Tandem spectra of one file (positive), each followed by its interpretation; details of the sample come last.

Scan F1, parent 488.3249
85.102 / 11 "C6H13+"; 89.060 / 76 "C4H9O2+"; 107.071 / 5 "C4H11O3+";
123.081 / 5; 133.086 / 35; 151.096 / 5 "C6H15O4+";
177.112 / 10 "C8H17O4+"; 195.123 / 38 "C8H19O5+"; 285.279 / 7 "C18H37O2+";
391.342 / 100 "C22H47O5+"
Identity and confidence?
Likely CCCCCCCCCCCCCCOCCOCCOCCOCCOS(=O)(=O)O or a close isomer (C22H46O8S, [M+NH4]+). Class: Organic sulfuric acids and derivatives. RT 11.9 min.
Candidates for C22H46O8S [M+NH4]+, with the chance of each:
74% CCCCCCCCCCCCCCOCCOCCOCCOCCOS(=O)(=O)O
26% other

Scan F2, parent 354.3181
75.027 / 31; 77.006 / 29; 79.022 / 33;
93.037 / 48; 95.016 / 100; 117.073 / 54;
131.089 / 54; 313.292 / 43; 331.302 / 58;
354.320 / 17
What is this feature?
Unknown. RT 11.9 min.

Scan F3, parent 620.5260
82.066 / 25 "C5H8N+"; 93.070 / 31 "C7H9+"; 94.066 / 30 "C6H8N+";
104.107 / 100 "C5H14NO+"; 181.159 / 31 "C12H21O+"; 290.248 / 29 "C19H32NO+";
294.279 / 42 "C19H36NO+"; 554.496 / 25; 584.504 / 81 "C38H66NO3+";
588.410 / 60
Identity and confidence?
A weak lead: Cer 38:4;O4, C38H69NO5, [M+H]+. RT 12.2 min.

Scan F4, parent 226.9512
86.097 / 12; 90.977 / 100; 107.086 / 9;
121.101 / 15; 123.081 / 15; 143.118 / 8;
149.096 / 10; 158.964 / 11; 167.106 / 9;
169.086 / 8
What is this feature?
No annotation. RT 14.6 min.

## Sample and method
Source given for the study: environmental samples
Acquired on: Q Exactive
Material: seawater dissolved organic matter
Method: IODA acquisition, positive mode
Dataset: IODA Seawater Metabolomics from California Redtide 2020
